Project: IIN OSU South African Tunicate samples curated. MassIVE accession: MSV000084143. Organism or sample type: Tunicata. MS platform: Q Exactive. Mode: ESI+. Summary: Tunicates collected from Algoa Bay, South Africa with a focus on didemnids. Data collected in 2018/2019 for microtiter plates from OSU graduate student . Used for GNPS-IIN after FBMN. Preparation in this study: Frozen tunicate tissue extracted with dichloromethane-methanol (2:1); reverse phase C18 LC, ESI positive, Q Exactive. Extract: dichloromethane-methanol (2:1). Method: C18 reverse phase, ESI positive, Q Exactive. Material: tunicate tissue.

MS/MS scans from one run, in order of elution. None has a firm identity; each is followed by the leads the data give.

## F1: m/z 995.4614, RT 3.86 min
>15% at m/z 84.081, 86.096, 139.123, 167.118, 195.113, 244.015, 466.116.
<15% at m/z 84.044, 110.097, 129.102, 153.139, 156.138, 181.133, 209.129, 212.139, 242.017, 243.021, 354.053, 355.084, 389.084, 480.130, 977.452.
Precursor loses H2O to 977.452. Fragments with one fitting formula: 139.123 C8H15N2+, 110.097 C7H12N+, 86.096 C5H12N+, 84.081 C5H10N+.

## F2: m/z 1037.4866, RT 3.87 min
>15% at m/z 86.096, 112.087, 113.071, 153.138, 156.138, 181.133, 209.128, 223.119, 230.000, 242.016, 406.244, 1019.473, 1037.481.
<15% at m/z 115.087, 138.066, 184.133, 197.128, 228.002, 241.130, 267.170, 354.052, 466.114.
Precursor loses H2O to 1019.473. Fragments with one fitting formula: 153.138 C9H17N2+, 138.066 C6H8N3O+, 115.087 C5H11N2O+, 113.071 C5H9N2O+, 86.096 C5H12N+.

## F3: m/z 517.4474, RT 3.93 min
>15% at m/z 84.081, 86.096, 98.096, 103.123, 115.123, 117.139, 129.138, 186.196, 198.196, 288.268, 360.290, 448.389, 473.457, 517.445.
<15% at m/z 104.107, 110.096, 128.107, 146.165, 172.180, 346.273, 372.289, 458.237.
Ranked ion formulas (unconfirmed): C31H57N4O2+ (score 0.12, explains 97%). Precursor loses CO2 to 473.457. Fragments with one fitting formula: 172.180 C9H22N3+, 146.165 C7H20N3+, 129.138 C7H17N2+, 117.139 C6H17N2+, 115.123 C6H15N2+, 110.096 C7H12N+, 104.107 C5H14NO+, 103.123 C5H15N2+, 98.096 C6H12N+, 86.096 C5H12N+, 84.081 C5H10N+.

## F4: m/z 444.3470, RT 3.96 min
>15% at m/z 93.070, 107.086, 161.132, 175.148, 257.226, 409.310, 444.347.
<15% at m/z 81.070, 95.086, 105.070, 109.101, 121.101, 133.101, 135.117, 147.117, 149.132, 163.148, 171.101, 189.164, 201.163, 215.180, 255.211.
Ion formula probably C28H46NO3+. This scan alone may not settle the call. Estimated probability 0.72.
Fragment ions: m/z 81.070 C6H9+; m/z 93.070 C7H9+; m/z 95.086 C7H11+; m/z 105.070 C8H9+; m/z 107.086 C8H11+; m/z 109.101 C8H13+; m/z 121.101 C9H13+; m/z 133.101 C10H13+; m/z 135.117 C10H15+; m/z 147.117 C11H15+; m/z 149.132 C11H17+; m/z 161.132 C12H17+; m/z 163.148 C12H19+; m/z 171.101 C9H15O3+; m/z 175.148 C13H19+; m/z 189.164 C14H21+; m/z 201.163 C15H21+; m/z 215.180 C16H23+; m/z 255.211 C19H27+; m/z 257.226 C19H29+; m/z 409.310 C28H41O2+ (loss of H2O + NH3); m/z 444.347 C28H46NO3+ (precursor)

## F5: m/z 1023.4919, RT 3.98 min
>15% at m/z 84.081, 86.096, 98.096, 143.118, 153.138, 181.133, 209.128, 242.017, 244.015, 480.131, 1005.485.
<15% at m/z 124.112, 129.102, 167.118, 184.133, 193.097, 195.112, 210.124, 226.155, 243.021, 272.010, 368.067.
Precursor loses H2O to 1005.485. Fragments with one fitting formula: 153.138 C9H17N2+, 124.112 C8H14N+, 98.096 C6H12N+, 86.096 C5H12N+, 84.081 C5H10N+.

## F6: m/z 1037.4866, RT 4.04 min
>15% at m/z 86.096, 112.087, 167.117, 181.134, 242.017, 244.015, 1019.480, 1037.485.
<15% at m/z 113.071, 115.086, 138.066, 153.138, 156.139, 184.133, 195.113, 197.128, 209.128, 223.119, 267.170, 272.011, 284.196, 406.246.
Fragments with one fitting formula: 156.139 C9H18NO+, 153.138 C9H17N2+, 115.086 C5H11N2O+, 113.071 C5H9N2O+, 86.096 C5H12N+.

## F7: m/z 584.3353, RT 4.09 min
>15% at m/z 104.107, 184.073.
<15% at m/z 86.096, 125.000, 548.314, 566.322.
Tentatively the lipid LPC 22:6;O (C30H50NO8P, [M+H]+). Estimated probability 0.58.
Fragment ions: m/z 86.096 C5H12N+; m/z 104.107 C5H14NO+; m/z 125.000 C2H6O4P+; m/z 184.073 C5H15NO4P+; m/z 566.322 C30H49NO7P+ (loss of H2O)

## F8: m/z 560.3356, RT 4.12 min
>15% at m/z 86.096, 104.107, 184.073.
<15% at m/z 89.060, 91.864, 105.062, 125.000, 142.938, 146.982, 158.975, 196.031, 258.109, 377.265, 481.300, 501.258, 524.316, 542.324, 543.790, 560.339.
Ion formula probably C28H51NO8P+. This spectrum alone may not be enough to confirm it. Estimated probability 0.53.
Fragment ions: m/z 86.096 C5H12N+; m/z 104.107 C5H14NO+; m/z 125.000 C2H6O4P+; m/z 184.073 C5H15NO4P+; m/z 542.324 C28H49NO7P+ (loss of H2O); m/z 560.339 C28H51NO8P+ (precursor)

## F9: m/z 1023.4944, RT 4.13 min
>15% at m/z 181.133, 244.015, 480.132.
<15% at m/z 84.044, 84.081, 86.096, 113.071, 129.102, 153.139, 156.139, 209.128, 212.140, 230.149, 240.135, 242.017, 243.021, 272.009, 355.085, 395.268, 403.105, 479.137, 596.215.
Fragments with one fitting formula: 86.096 C5H12N+, 84.081 C5H10N+.

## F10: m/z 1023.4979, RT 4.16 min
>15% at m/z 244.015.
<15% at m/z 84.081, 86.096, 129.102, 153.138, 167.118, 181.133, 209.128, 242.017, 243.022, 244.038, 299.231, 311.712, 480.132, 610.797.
Fragments with one fitting formula: 167.118 C9H15N2O+, 86.096 C5H12N+.

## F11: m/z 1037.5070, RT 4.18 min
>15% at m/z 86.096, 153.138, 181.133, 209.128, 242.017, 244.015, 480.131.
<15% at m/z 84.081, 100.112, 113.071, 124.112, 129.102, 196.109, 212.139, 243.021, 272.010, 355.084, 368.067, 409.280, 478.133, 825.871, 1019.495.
Fragments with one fitting formula: 153.138 C9H17N2+, 124.112 C8H14N+, 100.112 C6H14N+, 86.096 C5H12N+, 84.081 C5H10N+.

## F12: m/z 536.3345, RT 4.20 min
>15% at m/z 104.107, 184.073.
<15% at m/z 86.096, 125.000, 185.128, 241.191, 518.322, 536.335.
Tentatively the lipid LPC 18:2;O (C26H50NO8P, [M+H]+). Estimated probability 0.94.
Fragment ions: m/z 86.096 C5H12N+; m/z 104.107 C5H14NO+; m/z 125.000 C2H6O4P+; m/z 184.073 C5H15NO4P+; m/z 536.335 C26H51NO8P+ (precursor)

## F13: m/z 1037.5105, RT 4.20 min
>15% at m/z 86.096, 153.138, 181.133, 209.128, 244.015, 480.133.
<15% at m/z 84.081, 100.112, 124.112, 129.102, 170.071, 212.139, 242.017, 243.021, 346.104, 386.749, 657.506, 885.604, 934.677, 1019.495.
Fragments with one fitting formula: 153.138 C9H17N2+, 100.112 C6H14N+, 86.096 C5H12N+, 84.081 C5H10N+.

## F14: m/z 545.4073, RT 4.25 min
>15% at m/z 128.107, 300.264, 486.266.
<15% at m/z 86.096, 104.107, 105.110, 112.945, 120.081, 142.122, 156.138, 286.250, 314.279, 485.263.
Fragments with one fitting formula: 120.081 C8H10N+, 104.107 C5H14NO+.

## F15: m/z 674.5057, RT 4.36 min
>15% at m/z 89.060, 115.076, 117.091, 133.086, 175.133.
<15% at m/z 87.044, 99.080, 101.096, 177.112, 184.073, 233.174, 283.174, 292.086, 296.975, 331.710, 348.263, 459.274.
Tentatively PPG (11), CC(O)COC(C)COC(C)COC(C)COC(C)COC(C)COC(C)COC(C)COC(C)COC(C)COC(C)CO (C33H68O12, [M+NH4]+). Class: Organooxygen compounds. Estimated probability 0.69.
Ranked candidates for C33H68O12 [M+NH4]+: PPG (11), CC(O)COC(C)COC(C)COC(C)COC(C)COC(C)COC(C)COC(C)COC(C)COC(C)COC(C)CO 0.69; other 0.31
Fragment ions: m/z 89.060 C4H9O2+; m/z 99.080 C6H11O+; m/z 101.096 C6H13O+; m/z 115.076 C6H11O2+; m/z 117.091 C6H13O2+; m/z 133.086 C6H13O3+; m/z 175.133 C9H19O3+; m/z 233.174 C12H25O4+

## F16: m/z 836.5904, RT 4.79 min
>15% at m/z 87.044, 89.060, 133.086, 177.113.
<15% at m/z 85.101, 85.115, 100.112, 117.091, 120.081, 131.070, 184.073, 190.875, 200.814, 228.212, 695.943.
Tentatively CCCCCCCCCCOCCOCCOCCOCCOCCOCCOCCOCCOCCOCCOCCOCCOCCOCCOCCO or a related isomer (C40H82O16, [M+NH4]+). Class: Organooxygen compounds. Estimated probability 0.52.
Ranked candidates for C40H82O16 [M+NH4]+: CCCCCCCCCCOCCOCCOCCOCCOCCOCCOCCOCCOCCOCCOCCOCCOCCOCCOCCO 0.43; other 0.57
Fragment ions: m/z 85.101 C6H13+; m/z 87.044 C4H7O2+; m/z 89.060 C4H9O2+; m/z 117.091 C6H13O2+; m/z 131.070 C6H11O3+; m/z 133.086 C6H13O3+; m/z 177.113 C8H17O4+; m/z 184.073 C9H12O4+•

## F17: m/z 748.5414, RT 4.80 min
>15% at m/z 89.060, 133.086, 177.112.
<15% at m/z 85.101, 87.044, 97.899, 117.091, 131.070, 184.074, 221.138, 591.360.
Tentatively CCCCCCCCCCOCCOCCOCCOCCOCCOCCOCCOCCOCCOCCOCCOCCOCCO or a related isomer (C36H74O14, [M+NH4]+). Class: Organooxygen compounds. Estimated probability 0.58.
Ranked candidates for C36H74O14 [M+NH4]+: CCCCCCCCCCOCCOCCOCCOCCOCCOCCOCCOCCOCCOCCOCCOCCOCCO 0.58; other 0.42
Fragment ions: m/z 85.101 C6H13+; m/z 87.044 C4H7O2+; m/z 89.060 C4H9O2+; m/z 117.091 C6H13O2+; m/z 133.086 C6H13O3+; m/z 177.112 C8H17O4+; m/z 591.360 C26H55O14+

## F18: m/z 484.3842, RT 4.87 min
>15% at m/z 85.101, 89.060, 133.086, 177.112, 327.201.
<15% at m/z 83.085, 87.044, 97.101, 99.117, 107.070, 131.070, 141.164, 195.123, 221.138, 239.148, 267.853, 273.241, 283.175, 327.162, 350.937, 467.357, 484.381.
Tentatively CCCCCCCCCCOCCOCCOCCOCCOCCOCCOCCO or a related isomer (C24H50O8, [M+NH4]+). Class: Organooxygen compounds. Estimated probability 0.65.
Ranked candidates for C24H50O8 [M+NH4]+: CCCCCCCCCCOCCOCCOCCOCCOCCOCCOCCO 0.65; other 0.35
Fragment ions: m/z 85.101 C6H13+; m/z 89.060 C4H9O2+; m/z 133.086 C6H13O3+; m/z 177.112 C8H17O4+; m/z 221.138 C10H21O5+; m/z 239.148 C10H23O6+; m/z 327.201 C14H31O8+; m/z 467.357 C24H51O8+ (loss of NH3); m/z 484.381 C24H54NO8+ (precursor)

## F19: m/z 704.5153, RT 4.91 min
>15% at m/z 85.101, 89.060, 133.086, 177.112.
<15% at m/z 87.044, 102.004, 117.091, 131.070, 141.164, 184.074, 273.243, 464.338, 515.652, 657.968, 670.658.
Tentatively CCCCCCCCCCOCCOCCOCCOCCOCCOCCOCCOCCOCCOCCOCCOCCO or a related isomer (C34H70O13, [M+NH4]+). Class: Organooxygen compounds. Estimated probability 0.52.
Ranked candidates for C34H70O13 [M+NH4]+: CCCCCCCCCCOCCOCCOCCOCCOCCOCCOCCOCCOCCOCCOCCOCCO 0.52; other 0.48
Fragment ions: m/z 85.101 C6H13+; m/z 87.044 C4H7O2+; m/z 89.060 C4H9O2+; m/z 117.091 C6H13O2+; m/z 131.070 C6H11O3+; m/z 133.086 C6H13O3+; m/z 141.164 C10H21+; m/z 177.112 C8H17O4+; m/z 273.243 C16H33O3+

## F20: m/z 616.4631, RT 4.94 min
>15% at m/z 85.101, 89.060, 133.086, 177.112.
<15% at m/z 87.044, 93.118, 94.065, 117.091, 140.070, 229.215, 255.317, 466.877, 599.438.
Tentatively CCCCCCCCCCOCCOCCOCCOCCOCCOCCOCCOCCOCCOCCO or a related isomer (C30H62O11, [M+NH4]+). Class: Organooxygen compounds. Estimated probability 0.61.
Ranked candidates for C30H62O11 [M+NH4]+: CCCCCCCCCCOCCOCCOCCOCCOCCOCCOCCOCCOCCOCCO 0.61; other 0.39
Fragment ions: m/z 85.101 C6H13+; m/z 87.044 C4H7O2+; m/z 89.060 C4H9O2+; m/z 117.091 C6H13O2+; m/z 133.086 C6H13O3+; m/z 177.112 C8H17O4+; m/z 229.215 C14H29O2+; m/z 599.438 C30H63O11+ (loss of NH3)

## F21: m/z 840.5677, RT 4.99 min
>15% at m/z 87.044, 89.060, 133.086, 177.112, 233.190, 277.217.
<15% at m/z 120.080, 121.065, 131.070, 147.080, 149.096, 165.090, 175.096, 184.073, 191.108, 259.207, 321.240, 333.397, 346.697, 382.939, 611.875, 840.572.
Ion C42H82NO15+, likely [M+NH4]+ of C42H78O15; structure open. Estimated probability 0.72.
Ranked candidates for C42H78O15 [M+NH4]+: Triton X-100.14, CC(C)(C)CC(C)(C)c1ccc(OCCOCCOCCOCCOCCOCCOCCOCCOCCOCCOCCOCCOCCOCCO)cc1 0.30; CCCCCCCCc1ccc(OCCOCCOCCOCCOCCOCCOCCOCCOCCOCCOCCOCCOCCOCCO)cc1 0.15; other 0.55
Fragment ions: m/z 87.044 C4H7O2+; m/z 89.060 C4H9O2+; m/z 121.065 C8H9O+; m/z 131.070 C6H11O3+; m/z 133.086 C6H13O3+; m/z 147.080 C10H11O+; m/z 149.096 C10H13O+; m/z 165.090 C10H13O2+; m/z 175.096 C8H15O4+; m/z 177.112 C8H17O4+; m/z 233.190 C16H25O+; m/z 259.207 C18H27O+; m/z 277.217 C18H29O2+; m/z 840.572 C42H82NO15+ (precursor)

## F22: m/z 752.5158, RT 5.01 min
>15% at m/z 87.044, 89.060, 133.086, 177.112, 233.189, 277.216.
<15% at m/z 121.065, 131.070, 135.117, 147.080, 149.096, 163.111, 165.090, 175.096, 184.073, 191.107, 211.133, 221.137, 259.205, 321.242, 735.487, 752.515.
Tentatively CC(C)(C)CC(C)(C)c1ccc(OCCOCCOCCOCCOCCOCCOCCOCCOCCOCCOCCOCCO)cc1 (C38H70O13, [M+NH4]+). Class: Benzene and substituted derivatives. Estimated probability 0.59.
Ranked candidates for C38H70O13 [M+NH4]+: CC(C)(C)CC(C)(C)c1ccc(OCCOCCOCCOCCOCCOCCOCCOCCOCCOCCOCCOCCO)cc1 0.59; CCCCCCCCc1ccc(OCCOCCOCCOCCOCCOCCOCCOCCOCCOCCOCCOCCO)cc1 0.08; other 0.33
Fragment ions: m/z 87.044 C4H7O2+; m/z 89.060 C4H9O2+; m/z 121.065 C8H9O+; m/z 131.070 C6H11O3+; m/z 133.086 C6H13O3+; m/z 147.080 C10H11O+; m/z 149.096 C10H13O+; m/z 165.090 C10H13O2+; m/z 175.096 C8H15O4+; m/z 177.112 C8H17O4+; m/z 233.189 C16H25O+; m/z 277.216 C18H29O2+; m/z 321.242 C20H33O3+; m/z 735.487 C38H71O13+ (loss of NH3); m/z 752.515 C38H74NO13+ (precursor)
